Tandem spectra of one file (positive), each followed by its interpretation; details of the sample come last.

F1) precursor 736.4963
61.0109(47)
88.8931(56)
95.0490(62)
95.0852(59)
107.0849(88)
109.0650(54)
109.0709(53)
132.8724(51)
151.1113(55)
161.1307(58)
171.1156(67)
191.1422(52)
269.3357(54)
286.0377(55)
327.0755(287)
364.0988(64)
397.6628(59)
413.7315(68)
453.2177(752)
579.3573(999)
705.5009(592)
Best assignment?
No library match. No formula scored well. Fragments with one fitting formula: 171.1156 C13H15+, 151.1113 C10H15O+, 109.0650 C7H9O+, 107.0849 C8H11+, 95.0852 C7H11+, 95.0490 C6H7O+. RT 21.3 min.

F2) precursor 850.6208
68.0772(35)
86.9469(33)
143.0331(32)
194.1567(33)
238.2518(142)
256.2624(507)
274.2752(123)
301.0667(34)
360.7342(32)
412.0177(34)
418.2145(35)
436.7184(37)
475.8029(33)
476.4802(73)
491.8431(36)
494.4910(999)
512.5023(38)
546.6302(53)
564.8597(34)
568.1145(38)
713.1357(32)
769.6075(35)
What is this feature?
Likely the lipid Hex2Cer 33:0;O2 (C45H87NO13, [M+H]+). Estimated probability 0.74. RT 21.7 min.

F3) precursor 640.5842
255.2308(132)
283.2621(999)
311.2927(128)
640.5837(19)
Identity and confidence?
Best ion formula, uncertain: C39H78NO5+. RT 23.0 min.

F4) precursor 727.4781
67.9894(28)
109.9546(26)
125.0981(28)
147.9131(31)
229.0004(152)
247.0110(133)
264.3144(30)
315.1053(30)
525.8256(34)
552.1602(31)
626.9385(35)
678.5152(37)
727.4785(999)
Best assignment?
Best ion formula, uncertain: C45H69NaO4P+. Another ion of the same compound would help confirm this. RT 24.1 min.

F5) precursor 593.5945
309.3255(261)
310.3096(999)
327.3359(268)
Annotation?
Likely CCCCCCCCCCCCCCCCCC(=O)NCCNC(=O)CCCCCCCCCCCCCCCCC or a close isomer (C38H76N2O2, [M+H]+). Likely class: Fatty Acyls. Estimated probability 0.75. RT 24.3 min.
Candidates for C38H76N2O2 [M+H]+, with the chance of each: CCCCCCCCCCCCCCCCCC(=O)NCCNC(=O)CCCCCCCCCCCCCCCCC: 0.75; something else: 0.25

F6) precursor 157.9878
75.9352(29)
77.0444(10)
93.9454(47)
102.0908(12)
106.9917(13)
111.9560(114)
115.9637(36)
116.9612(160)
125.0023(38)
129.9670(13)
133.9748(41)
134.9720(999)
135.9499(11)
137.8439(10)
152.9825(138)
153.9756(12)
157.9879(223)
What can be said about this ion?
Reads as inorganic or metal-containing ion. Estimated probability 0.80. RT 24.8 min.

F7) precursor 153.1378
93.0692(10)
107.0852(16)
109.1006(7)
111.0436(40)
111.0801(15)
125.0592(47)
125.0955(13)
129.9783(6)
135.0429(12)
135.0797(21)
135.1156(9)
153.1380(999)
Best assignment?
Best ion formula, uncertain: C9H17N2+. This spectrum alone may not be enough to confirm it. RT 25.5 min.

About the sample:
Source given for the study: environmental samples
MS platform: LTQ Orbitrap Elite
Run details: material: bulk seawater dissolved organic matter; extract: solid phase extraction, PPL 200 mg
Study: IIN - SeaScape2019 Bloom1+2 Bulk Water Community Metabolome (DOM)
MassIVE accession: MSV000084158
